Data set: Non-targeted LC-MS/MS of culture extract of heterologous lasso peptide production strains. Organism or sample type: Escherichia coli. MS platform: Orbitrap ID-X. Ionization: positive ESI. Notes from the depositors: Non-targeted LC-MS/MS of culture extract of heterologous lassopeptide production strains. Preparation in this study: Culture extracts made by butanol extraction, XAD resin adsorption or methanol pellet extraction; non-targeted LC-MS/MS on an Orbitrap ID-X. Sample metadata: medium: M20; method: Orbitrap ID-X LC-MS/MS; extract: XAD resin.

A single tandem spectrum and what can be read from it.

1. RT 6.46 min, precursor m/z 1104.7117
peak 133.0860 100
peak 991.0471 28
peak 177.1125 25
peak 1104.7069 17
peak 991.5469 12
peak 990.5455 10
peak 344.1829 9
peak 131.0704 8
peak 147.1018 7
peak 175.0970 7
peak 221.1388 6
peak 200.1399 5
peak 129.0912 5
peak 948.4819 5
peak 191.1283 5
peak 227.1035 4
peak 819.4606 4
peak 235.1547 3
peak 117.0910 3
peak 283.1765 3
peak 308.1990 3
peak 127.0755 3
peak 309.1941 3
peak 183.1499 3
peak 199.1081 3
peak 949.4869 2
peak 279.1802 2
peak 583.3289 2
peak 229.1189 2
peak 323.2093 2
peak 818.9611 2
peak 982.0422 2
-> Low-mass fragments fit 147.1018 C7H15O3+, 131.0704 C6H11O3+, 129.0912 C7H13O2+.
